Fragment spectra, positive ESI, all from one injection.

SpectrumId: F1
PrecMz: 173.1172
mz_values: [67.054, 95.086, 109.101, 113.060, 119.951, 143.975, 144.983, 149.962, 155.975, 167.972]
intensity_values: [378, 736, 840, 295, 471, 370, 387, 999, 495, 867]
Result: The ion is C9H17O3+. A better scan would help confirm this. RT 2081 s.

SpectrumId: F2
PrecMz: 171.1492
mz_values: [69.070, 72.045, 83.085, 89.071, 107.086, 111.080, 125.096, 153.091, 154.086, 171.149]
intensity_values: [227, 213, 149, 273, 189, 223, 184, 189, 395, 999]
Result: Ion C9H19N2O+, likely [M+H]+ of C9H18N2O; structure open. A better scan would help confirm this. RT 2059 s.
Peak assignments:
69.070: C5H9+
72.045: C3H6NO+ loss of C6H13N
83.085: C6H11+ loss of C3H8N2O
89.071: C3H9N2O+ loss of C6H10
107.086: C8H11+ loss of CH8N2O
111.080: C7H11O+ loss of C2H8N2
125.096: C8H13O+ loss of CH6N2
171.149: C9H19N2O+ (precursor)

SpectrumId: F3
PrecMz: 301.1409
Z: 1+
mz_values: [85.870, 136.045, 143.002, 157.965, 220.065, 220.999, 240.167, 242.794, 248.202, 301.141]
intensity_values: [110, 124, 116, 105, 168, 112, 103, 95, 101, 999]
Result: The ion is C16H22NaO4+. Another ion of the same compound would help confirm this. RT 2012 s.

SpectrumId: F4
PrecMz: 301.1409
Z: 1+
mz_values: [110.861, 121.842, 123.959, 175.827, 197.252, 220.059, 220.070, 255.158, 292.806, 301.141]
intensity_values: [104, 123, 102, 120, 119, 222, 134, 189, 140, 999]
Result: The ion is C16H22NaO4+. Another ion of the same compound would help confirm this. RT 1969 s.

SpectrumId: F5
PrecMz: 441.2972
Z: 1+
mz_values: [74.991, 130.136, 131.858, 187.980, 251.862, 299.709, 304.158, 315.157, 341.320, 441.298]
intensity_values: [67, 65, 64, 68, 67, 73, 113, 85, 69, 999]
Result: The ion is C26H42NaO4+. Another ion of the same compound would help confirm this. RT 2058 s.

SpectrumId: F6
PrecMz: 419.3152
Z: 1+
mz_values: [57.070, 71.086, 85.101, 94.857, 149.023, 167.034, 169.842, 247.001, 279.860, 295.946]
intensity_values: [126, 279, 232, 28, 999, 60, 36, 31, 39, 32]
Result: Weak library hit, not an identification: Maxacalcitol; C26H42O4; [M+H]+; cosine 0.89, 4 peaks. Formula candidates: C26H43O4+, score 0.88. If C26H43O4+: fragment formulas: 167.034 C8H7O4+, 149.023 C8H5O3+, 85.101 C6H13+, 71.086 C5H11+, 57.070 C4H9+. RT 1965 s.

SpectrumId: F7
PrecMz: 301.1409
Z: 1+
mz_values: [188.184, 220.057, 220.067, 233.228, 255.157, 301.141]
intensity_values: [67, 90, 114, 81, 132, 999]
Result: The ion is C16H22NaO4+. Another ion of the same compound would help confirm this. RT 1947 s.

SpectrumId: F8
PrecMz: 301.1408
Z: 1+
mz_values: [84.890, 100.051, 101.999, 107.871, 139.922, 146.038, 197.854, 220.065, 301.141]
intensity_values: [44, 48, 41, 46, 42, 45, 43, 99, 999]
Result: Ion formula probably C16H22NaO4+. Another ion of the same compound would help confirm this. RT 2055 s.

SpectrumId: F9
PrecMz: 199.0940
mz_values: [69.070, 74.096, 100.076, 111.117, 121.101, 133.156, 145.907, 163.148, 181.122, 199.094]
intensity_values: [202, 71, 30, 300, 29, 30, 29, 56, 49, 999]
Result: Low-mass fragments fit 69.070 C5H9+. RT 2071 s.

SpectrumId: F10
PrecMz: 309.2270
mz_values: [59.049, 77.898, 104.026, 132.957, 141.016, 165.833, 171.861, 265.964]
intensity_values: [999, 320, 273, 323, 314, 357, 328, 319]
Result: Ion formula probably C15H33O6+. A better scan would help confirm this. RT 2064 s.

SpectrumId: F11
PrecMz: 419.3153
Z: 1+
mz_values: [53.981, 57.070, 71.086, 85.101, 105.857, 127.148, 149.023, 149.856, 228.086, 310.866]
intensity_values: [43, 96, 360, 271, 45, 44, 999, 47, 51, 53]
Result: Formula candidates: C26H43O4+, score 0.72. The first would be C26H42O4 as [M+H]+. If C26H43O4+: fragment formulas: 149.023 C8H5O3+, 127.148 C9H19+, 85.101 C6H13+, 71.086 C5H11+, 57.070 C4H9+. RT 2051 s.

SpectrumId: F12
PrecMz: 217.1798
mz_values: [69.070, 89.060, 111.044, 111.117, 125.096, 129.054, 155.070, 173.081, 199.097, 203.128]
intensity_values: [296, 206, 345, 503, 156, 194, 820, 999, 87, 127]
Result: Ion C12H25O3+, likely [M+H]+ of C12H24O3; structure open. RT 2079 s.

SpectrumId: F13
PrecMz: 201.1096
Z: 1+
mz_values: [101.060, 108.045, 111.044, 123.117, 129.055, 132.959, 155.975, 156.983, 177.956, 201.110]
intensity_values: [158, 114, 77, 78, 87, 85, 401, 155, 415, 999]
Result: Low-mass fragments fit 129.055 C6H9O3+. RT 2079 s.

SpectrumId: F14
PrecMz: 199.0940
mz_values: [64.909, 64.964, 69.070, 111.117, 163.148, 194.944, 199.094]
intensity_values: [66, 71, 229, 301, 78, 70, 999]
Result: Low-mass fragments fit 69.070 C5H9+. RT 1964 s.

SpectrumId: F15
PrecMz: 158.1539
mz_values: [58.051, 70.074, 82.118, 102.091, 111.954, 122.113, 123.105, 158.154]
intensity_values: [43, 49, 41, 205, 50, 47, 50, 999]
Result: Ion C9H20NO+, likely [M+H]+ of C9H19NO; structure open. RT 2015 s.

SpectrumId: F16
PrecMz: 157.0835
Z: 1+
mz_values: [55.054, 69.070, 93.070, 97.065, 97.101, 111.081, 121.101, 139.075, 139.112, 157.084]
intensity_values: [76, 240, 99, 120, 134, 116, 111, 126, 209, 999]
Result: Ion C6H14NaO3+, likely [M+Na]+ of C6H14O3; structure open. RT 2074 s.

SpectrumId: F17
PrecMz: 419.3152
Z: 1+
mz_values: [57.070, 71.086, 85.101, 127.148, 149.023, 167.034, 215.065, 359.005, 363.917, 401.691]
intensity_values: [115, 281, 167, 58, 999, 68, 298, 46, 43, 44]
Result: Formula candidates: C26H43O4+, score 0.73. The first would be C26H42O4 as [M+H]+. If C26H43O4+: peaks explained: 167.034 C8H7O4+, 149.023 C8H5O3+, 127.148 C9H19+, 85.101 C6H13+, 71.086 C5H11+, 57.070 C4H9+. RT 1986 s.

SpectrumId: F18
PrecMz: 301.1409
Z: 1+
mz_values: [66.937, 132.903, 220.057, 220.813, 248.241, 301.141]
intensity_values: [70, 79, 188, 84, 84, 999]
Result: The ion is C16H22NaO4+. Another ion of the same compound would help confirm this. RT 2076 s.

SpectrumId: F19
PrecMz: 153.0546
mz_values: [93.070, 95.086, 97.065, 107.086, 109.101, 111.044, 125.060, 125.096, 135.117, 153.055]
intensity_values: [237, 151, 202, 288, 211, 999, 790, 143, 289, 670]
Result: Ion C8H9O3+, likely [M+H]+ of C8H8O3; structure open. RT 2079 s.
Peak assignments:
97.065: C6H9O+ loss of C2O2
111.044: C6H7O2+ loss of C2H2O
125.060: C7H9O2+ loss of CO
153.055: C8H9O3+ (precursor)

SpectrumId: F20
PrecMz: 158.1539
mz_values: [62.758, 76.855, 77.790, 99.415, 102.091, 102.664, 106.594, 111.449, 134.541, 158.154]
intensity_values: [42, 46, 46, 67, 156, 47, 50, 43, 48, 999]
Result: The ion is C9H20NO+. A better scan would help confirm this. RT 1968 s.

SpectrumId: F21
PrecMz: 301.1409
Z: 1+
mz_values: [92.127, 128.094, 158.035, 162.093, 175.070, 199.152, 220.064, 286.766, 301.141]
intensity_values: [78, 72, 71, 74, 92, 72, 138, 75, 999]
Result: Ion formula probably C16H22NaO4+. Another ion of the same compound would help confirm this. RT 2033 s.

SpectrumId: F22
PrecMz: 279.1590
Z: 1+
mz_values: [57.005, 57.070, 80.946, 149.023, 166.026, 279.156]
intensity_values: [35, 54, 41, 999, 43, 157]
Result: Formula candidates: C16H23O4+, score 0.77. The first would be C16H22O4 as [M+H]+. If C16H23O4+: peaks explained: 149.023 C8H5O3+, 57.070 C4H9+. RT 1984 s.

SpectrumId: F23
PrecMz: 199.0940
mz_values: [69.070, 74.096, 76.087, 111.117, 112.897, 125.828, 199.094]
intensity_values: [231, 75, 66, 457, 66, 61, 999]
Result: Ion formula probably C8H16NaO4+. RT 2050 s.
Peak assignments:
69.070: C5H9+
199.094: C8H16NaO4+ (precursor)

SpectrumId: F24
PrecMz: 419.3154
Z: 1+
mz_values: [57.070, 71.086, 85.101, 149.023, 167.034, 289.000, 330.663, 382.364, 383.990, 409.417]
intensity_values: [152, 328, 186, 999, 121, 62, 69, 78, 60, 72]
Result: Formula candidates: C26H43O4+, score 0.76. The first would be C26H42O4 as [M+H]+. If C26H43O4+: peaks explained: 167.034 C8H7O4+, 149.023 C8H5O3+, 85.101 C6H13+, 71.086 C5H11+, 57.070 C4H9+. RT 2008 s.

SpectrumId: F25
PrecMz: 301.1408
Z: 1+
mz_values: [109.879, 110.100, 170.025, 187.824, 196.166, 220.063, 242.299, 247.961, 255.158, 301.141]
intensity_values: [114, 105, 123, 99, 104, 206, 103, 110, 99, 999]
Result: The ion is C16H22NaO4+. Another ion of the same compound would help confirm this. RT 1990 s.

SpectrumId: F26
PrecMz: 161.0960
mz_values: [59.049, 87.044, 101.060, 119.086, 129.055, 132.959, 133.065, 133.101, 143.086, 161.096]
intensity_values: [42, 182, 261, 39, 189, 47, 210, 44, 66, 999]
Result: The ion is C11H13O+. RT 2080 s.

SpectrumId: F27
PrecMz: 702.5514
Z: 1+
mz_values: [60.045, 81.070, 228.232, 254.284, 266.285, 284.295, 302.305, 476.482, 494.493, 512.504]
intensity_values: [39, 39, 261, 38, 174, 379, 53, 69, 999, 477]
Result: Ion C39H76NO9+, likely [M+H]+ of C39H75NO9; structure open. RT 2027 s.
Peak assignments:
228.232: C14H30NO+
266.285: C18H36N+
284.295: C18H38NO+
302.305: C18H40NO2+
476.482: C32H62NO+
494.493: C32H64NO2+
512.504: C32H66NO3+

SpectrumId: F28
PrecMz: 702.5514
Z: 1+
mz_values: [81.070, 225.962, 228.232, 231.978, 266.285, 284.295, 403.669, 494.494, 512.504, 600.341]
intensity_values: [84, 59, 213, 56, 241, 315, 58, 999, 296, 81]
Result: Ion C39H76NO9+, likely [M+H]+ of C39H75NO9; structure open. RT 2006 s.
Peak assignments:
81.070: C6H9+
228.232: C14H30NO+
266.285: C18H36N+
284.295: C18H38NO+
494.494: C32H64NO2+
512.504: C32H66NO3+

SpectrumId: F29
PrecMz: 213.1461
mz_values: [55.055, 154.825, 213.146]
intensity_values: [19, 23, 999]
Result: The ion is C10H22NaO3+. Another ion of the same compound would help confirm this. RT 2051 s.

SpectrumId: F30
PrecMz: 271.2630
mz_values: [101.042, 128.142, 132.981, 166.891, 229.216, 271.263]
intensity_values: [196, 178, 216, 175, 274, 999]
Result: Ion C17H35O2+, likely [M+H]+ of C17H34O2; structure open. RT 2082 s.

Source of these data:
Source given for the study: environmental samples
Preparation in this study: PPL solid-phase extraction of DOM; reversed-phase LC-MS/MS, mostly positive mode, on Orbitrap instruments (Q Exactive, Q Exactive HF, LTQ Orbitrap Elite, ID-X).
Method: laboratory 24
Material: algae extract
Extract: PPL solid-phase extraction
Data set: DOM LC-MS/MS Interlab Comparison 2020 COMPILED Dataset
